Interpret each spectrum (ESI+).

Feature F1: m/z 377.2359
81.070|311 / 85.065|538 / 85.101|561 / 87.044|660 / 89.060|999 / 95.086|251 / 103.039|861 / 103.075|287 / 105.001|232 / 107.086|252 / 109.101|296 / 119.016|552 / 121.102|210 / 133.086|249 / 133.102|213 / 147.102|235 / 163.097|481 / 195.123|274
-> Ion C19H37O5S+, likely [M+H]+ of C19H36O5S; structure open. A better scan would help confirm this. It comes off at 10.8 min.
Peak formulas, by exact mass: 81.070 = C6H9+; 85.065 = C5H9O+; 85.101 = C6H13+; 87.044 = C4H7O2+; 95.086 = C7H11+; 103.039 = C4H7O3+; 103.075 = C5H11O2+; 105.001 = C3H5O2S+; 107.086 = C8H11+; 109.101 = C8H13+; 119.016 = C4H7O2S+; 121.102 = C9H13+; 133.102 = C10H13+; 147.102 = C7H15O3+; 163.097 = C7H15O4+; 195.123 = C8H19O5+

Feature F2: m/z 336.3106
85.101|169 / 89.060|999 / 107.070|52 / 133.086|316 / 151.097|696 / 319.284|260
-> [M+NH4]+ of C18H38O4; probably Triethylene Glycol Monododecyl Ether, CCCCCCCCCCCCOCCOCCOCCO or a near isomer. Likely class: Organooxygen compounds. It comes off at 10.9 min.
Peak formulas, by exact mass: 85.101 = C6H13+; 107.070 = C4H11O3+; 151.097 = C6H15O4+; 319.284 = C18H39O4+
Structure candidates for C18H38O4 [M+NH4]+, most likely first: Triethylene Glycol Monododecyl Ether, CCCCCCCCCCCCOCCOCCOCCO: 72%; 2-[2-[2-(10-methylundecoxy)ethoxy]ethoxy]ethanol, CC(C)CCCCCCCCCOCCOCCOCCO: 6%; 2-[2-[2-(3-methylundecoxy)ethoxy]ethoxy]ethanol, CCCCCCCCC(C)CCOCCOCCOCCO: 5%; 2-[2-[2-(9-methylundecoxy)ethoxy]ethoxy]ethanol, CCC(C)CCCCCCCCOCCOCCOCCO: 4%; 2-[2-[2-(5-methylundecoxy)ethoxy]ethoxy]ethanol, CCCCCCC(C)CCCCOCCOCCOCCO: 3%; none of these: 10%

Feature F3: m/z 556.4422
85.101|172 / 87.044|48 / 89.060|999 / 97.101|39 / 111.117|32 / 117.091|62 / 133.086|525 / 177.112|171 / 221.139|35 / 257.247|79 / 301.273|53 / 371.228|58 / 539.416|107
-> [M+NH4]+ of C28H58O9; a weak lead is Octaethylene glycol monododecyl ether, CCCCCCCCCCCCOCCOCCOCCOCCOCCOCCOCCOCCO or something close to it. It comes off at 10.8 min.
Peak formulas, by exact mass: 85.101 = C6H13+; 87.044 = C4H7O2+; 89.060 = C4H9O2+; 117.091 = C6H13O2+; 133.086 = C6H13O3+; 177.112 = C8H17O4+; 257.247 = C16H33O2+; 301.273 = C18H37O3+; 371.228 = C16H35O9+; 539.416 = C28H59O9+
Structure candidates for C28H58O9 [M+NH4]+, most likely first: Octaethylene glycol monododecyl ether, CCCCCCCCCCCCOCCOCCOCCOCCOCCOCCOCCOCCO: 58%; none of these: 42%

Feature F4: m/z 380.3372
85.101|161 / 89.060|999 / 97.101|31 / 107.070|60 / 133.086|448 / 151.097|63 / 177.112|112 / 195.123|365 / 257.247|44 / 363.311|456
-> [M+NH4]+ of C20H42O5; probably 3,6,9,12-Tetraoxatetracosan-1-ol, CCCCCCCCCCCCOCCOCCOCCOCCO or a near isomer. It comes off at 10.9 min.
Peak formulas, by exact mass: 85.101 = C6H13+; 107.070 = C4H11O3+; 151.097 = C6H15O4+; 195.123 = C8H19O5+; 363.311 = C20H43O5+
Structure candidates for C20H42O5 [M+NH4]+, most likely first: 3,6,9,12-Tetraoxatetracosan-1-ol, CCCCCCCCCCCCOCCOCCOCCOCCO: 83%; 2-[2-[2-[2-(3-methylundecoxy)ethoxy]ethoxy]ethoxy]ethanol, CCCCCCCCC(C)CCOCCOCCOCCOCCO: 6%; none of these: 11%

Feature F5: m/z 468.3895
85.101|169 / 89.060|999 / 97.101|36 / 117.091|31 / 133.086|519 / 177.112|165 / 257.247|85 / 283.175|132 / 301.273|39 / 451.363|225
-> Ion C24H54NO7+, likely [M+NH4]+ of C24H50O7; structure open. It comes off at 10.9 min.
Peak formulas, by exact mass: 85.101 = C6H13+; 257.247 = C16H33O2+; 283.175 = C12H27O7+; 451.363 = C24H51O7+
Structure candidates for C24H50O7 [M+NH4]+, most likely first: Hexaethylene glycol monododecyl ether, CCCCCCCCCCCCOCCOCCOCCOCCOCCOCCO: 29%; CCCCCCCCCCC(C)OCCOCCOCCOCCOCCOCCO (in silico): 5%; none of these: 66%

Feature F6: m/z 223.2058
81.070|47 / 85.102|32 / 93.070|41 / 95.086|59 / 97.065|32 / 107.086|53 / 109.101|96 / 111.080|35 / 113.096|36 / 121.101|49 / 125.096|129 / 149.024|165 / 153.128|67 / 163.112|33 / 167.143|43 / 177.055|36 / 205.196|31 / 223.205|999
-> The ion is C15H27O+. It comes off at 10.9 min.
Peak formulas, by exact mass: 81.070 = C6H9+; 85.102 = C6H13+; 93.070 = C7H9+; 95.086 = C7H11+; 97.065 = C6H9O+; 107.086 = C8H11+; 109.101 = C8H13+; 111.080 = C7H11O+; 113.096 = C7H13O+; 121.101 = C9H13+; 125.096 = C8H13O+; 153.128 = C10H17O+; 167.143 = C11H19O+; 205.196 = C15H25+; 223.205 = precursor

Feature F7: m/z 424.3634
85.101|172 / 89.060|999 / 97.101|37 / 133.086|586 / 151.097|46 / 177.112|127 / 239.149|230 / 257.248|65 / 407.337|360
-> [M+NH4]+ of C22H46O6; probably Laureth-5, CCCCCCCCCCCCOCCOCCOCCOCCOCCO or a near isomer. It comes off at 10.9 min.
Peak formulas, by exact mass: 85.101 = C6H13+; 151.097 = C6H15O4+; 239.149 = C10H23O6+; 407.337 = C22H47O6+
Structure candidates for C22H46O6 [M+NH4]+, most likely first: Laureth-5, CCCCCCCCCCCCOCCOCCOCCOCCOCCO: 82%; none of these: 18%

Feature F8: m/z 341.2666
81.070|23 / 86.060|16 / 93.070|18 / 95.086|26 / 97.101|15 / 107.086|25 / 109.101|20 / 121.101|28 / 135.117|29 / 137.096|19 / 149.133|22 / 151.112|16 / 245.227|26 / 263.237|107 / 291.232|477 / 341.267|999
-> The ion is C18H38NaO4+. This ion alone may not settle the call. It comes off at 10.9 min.

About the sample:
Source given for the study: environmental samples
Instrument: Q-Exactive
Preparation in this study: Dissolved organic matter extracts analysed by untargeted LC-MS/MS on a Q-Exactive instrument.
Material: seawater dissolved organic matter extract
Method: Q-Exactive LC-MS/MS
Study: DOM Scripps Pier - 02162016
